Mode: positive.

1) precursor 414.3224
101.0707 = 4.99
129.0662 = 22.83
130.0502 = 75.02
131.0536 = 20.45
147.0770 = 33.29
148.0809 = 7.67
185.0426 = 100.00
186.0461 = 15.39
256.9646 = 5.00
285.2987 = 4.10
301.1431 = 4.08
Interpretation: Ion formula probably C23H44NO5+. tR 6.9 min.

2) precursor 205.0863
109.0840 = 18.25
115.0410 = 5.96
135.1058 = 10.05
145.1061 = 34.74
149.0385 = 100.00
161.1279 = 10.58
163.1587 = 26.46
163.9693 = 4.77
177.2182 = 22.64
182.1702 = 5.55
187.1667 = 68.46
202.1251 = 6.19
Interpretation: Ion formula probably C12H13O3+. Much of the strong signal is not assigned to this ion. tR 7.0 min.

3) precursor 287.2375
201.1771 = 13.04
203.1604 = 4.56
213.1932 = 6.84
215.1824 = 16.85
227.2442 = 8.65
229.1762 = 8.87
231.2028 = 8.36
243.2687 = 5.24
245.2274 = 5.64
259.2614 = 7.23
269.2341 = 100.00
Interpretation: Composition C20H31O+; not identified further. A better scan would help confirm this. Much of the strong signal is not assigned to this ion. tR 7.0 min.

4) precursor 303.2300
135.0446 = 7.10
177.1595 = 8.79
195.1680 = 29.03
229.2232 = 4.06
243.1792 = 8.86
245.1964 = 15.04
257.1731 = 13.26
261.1854 = 4.18
267.2761 = 6.52
275.2168 = 10.96
285.2192 = 100.00 C18H30NaO+ (loss of H2O)
Interpretation: Ion formula probably C18H32NaO2+. Estimated probability 0.66. tR 7.0 min.

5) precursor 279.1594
149.0237 = 100.00 C8H5O3+ (loss of C8H18O)
279.1557 = 8.35
Interpretation: Tentatively Dibutyl phthalate, CCCCOC(=O)c1ccccc1C(=O)OCCCC or a related isomer (C16H22O4, [M+H]+). Likely class: Benzene and substituted derivatives. Estimated probability 0.52. tR 7.1 min.
Ranked candidates for C16H22O4 [M+H]+: Dibutyl phthalate, CCCCOC(=O)c1ccccc1C(=O)OCCCC 52% | Diisobutyl phthalate, CC(C)COC(=O)c1ccccc1C(=O)OCC(C)C 7% | MEHP, CCCCC(CC)COC(=O)c1ccccc1C(=O)O 5% | something else 36%

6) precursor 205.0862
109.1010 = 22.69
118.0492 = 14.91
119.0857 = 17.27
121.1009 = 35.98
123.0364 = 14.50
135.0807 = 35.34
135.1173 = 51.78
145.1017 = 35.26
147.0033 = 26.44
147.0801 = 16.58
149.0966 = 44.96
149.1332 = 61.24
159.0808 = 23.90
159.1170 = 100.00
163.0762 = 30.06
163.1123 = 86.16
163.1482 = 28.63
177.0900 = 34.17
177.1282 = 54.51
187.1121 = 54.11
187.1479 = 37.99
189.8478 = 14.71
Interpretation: Ion formula probably C12H13O3+. A better scan would help confirm this. tR 7.1 min.

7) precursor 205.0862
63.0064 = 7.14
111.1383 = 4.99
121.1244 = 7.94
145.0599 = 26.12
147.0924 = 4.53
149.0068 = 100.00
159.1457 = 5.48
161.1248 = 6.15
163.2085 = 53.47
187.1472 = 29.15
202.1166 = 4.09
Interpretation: Ion formula probably C12H13O3+. A better scan would help confirm this. Much of the strong signal is not assigned to this ion. tR 7.1 min.

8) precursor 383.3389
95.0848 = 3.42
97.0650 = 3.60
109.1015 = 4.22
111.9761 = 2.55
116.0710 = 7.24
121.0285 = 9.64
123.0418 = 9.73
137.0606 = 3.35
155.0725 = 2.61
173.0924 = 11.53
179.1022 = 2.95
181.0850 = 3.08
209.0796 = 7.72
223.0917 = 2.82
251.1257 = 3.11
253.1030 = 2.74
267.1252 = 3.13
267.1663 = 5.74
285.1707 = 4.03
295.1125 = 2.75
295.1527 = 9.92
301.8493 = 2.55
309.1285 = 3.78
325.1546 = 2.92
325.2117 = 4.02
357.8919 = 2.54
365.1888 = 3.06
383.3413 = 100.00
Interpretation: Fragments with one fitting formula: 173.0924 C7H13N2O3+, 137.0606 C8H9O2+, 116.0710 C5H10NO2+, 109.1015 C8H13+, 97.0650 C6H9O+. No formula scored well. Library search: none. tR 7.2 min.

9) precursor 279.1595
149.0238 = 100.00 C8H5O3+ (loss of C8H18O)
279.1558 = 11.15
Interpretation: Tentatively Dibutyl phthalate, CCCCOC(=O)c1ccccc1C(=O)OCCCC or a related isomer (C16H22O4, [M+H]+). Likely class: Benzene and substituted derivatives. Estimated probability 0.51. tR 7.3 min.
Ranked candidates for C16H22O4 [M+H]+: Dibutyl phthalate, CCCCOC(=O)c1ccccc1C(=O)OCCCC 51% | Diisobutyl phthalate, CC(C)COC(=O)c1ccccc1C(=O)OCC(C)C 7% | MEHP, CCCCC(CC)COC(=O)c1ccccc1C(=O)O 5% | something else 37%

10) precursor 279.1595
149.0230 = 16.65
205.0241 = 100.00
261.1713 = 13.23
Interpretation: Composition C16H23O4+; not identified further. A better scan would help confirm this. Much of the strong signal is not assigned to this ion. tR 7.3 min.

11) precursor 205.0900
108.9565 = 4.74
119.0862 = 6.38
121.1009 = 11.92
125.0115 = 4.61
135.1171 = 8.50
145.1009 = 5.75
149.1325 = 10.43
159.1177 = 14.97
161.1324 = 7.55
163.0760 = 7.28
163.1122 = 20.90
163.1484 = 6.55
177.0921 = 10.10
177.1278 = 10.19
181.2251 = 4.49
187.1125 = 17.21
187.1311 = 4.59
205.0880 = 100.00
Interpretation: Fragments with one fitting formula: 145.1009 C11H13+. No formula scored well. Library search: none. tR 7.3 min.

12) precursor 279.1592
149.0238 = 100.00 C8H5O3+ (loss of C8H18O)
279.1570 = 9.64 C16H23O4+ (precursor)
Interpretation: Tentatively Dibutyl phthalate, CCCCOC(=O)c1ccccc1C(=O)OCCCC or a related isomer (C16H22O4, [M+H]+). Likely class: Benzene and substituted derivatives. Estimated probability 0.52. tR 7.4 min.
Ranked candidates for C16H22O4 [M+H]+: Dibutyl phthalate, CCCCOC(=O)c1ccccc1C(=O)OCCCC 52% | Diisobutyl phthalate, CC(C)COC(=O)c1ccccc1C(=O)OCC(C)C 7% | MEHP, CCCCC(CC)COC(=O)c1ccccc1C(=O)O 5% | something else 36%

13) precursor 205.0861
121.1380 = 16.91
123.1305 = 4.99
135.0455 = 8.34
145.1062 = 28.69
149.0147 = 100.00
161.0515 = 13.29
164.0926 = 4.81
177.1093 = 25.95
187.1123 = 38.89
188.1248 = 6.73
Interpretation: Ion formula probably C12H13O3+. A better scan would help confirm this. Much of the strong signal is not assigned to this ion. tR 7.5 min.

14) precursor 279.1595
149.0238 = 100.00 C8H5O3+ (loss of C8H18O)
279.1559 = 9.42
Interpretation: Tentatively Dibutyl phthalate, CCCCOC(=O)c1ccccc1C(=O)OCCCC or a related isomer (C16H22O4, [M+H]+). Likely class: Benzene and substituted derivatives. Estimated probability 0.51. tR 7.6 min.
Ranked candidates for C16H22O4 [M+H]+: Dibutyl phthalate, CCCCOC(=O)c1ccccc1C(=O)OCCCC 51% | Diisobutyl phthalate, CC(C)COC(=O)c1ccccc1C(=O)OCC(C)C 7% | MEHP, CCCCC(CC)COC(=O)c1ccccc1C(=O)O 5% | something else 37%

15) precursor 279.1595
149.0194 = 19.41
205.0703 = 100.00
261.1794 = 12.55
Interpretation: Composition C16H23O4+; not identified further. A better scan would help confirm this. Much of the strong signal is not assigned to this ion. tR 7.7 min.

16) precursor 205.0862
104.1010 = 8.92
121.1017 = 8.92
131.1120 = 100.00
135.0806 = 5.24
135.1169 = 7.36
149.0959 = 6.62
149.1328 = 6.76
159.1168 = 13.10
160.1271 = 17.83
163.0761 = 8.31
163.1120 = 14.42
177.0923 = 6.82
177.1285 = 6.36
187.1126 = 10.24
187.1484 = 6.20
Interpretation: Ion formula probably C12H13O3+. A better scan would help confirm this. tR 7.7 min.

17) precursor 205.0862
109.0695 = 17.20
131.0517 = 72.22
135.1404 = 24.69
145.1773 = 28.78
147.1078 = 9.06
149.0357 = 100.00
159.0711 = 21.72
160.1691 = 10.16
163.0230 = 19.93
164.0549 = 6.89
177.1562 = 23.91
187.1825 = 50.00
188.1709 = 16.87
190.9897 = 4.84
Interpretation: Ion formula probably C12H13O3+. A better scan would help confirm this. Much of the strong signal is not assigned to this ion. tR 7.7 min.

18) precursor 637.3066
337.0251 = 6.92 C11H15O8P2+
393.0880 = 16.00 C15H23O8P2+
469.1191 = 4.57 C21H27O8P2+ (loss of C12H24)
525.1817 = 39.33 C25H35O8P2+ (loss of C8H16)
581.2450 = 100.00 C29H43O8P2+ (loss of C4H8)
637.3074 = 13.00 C33H51O8P2+ (precursor)
Interpretation: Ion formula probably C33H51O8P2+. This ion alone may not settle the call. Estimated probability 0.68. tR 7.8 min.

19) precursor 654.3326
98.9105 = 6.41
112.9779 = 5.84
189.0555 = 6.22 C11H9O3+
230.1281 = 5.52
230.1471 = 6.18
366.4020 = 6.18
369.1816 = 10.75
412.8147 = 6.08
441.8998 = 7.42
469.0882 = 11.33
525.1782 = 33.86
526.1541 = 9.48
581.2424 = 100.00 C29H43O8P2+ (loss of C4H11N)
637.3042 = 43.51 C33H51O8P2+ (loss of NH3)
654.3311 = 13.73 C33H54NO8P2+ (precursor)
Interpretation: Likely formula C33H50O8P2 ([M+NH4]+, ion C33H54NO8P2+). A better scan would help confirm this. Estimated probability 0.75. tR 7.9 min.
Ranked candidates for C33H50O8P2 [M+NH4]+: CC(C)(C)c1ccc(OP2(=O)OCC3(CO2)COP(=O)(Oc2ccc(C(C)(C)C)cc2C(C)(C)C)OC3)c(C(C)(C)C)c1 28% | something else 72%

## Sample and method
Acquired on: LTQ Velos ETD
Run type: pooled QC
Method: LC-MS/MS lipidomics, positive mode
Title: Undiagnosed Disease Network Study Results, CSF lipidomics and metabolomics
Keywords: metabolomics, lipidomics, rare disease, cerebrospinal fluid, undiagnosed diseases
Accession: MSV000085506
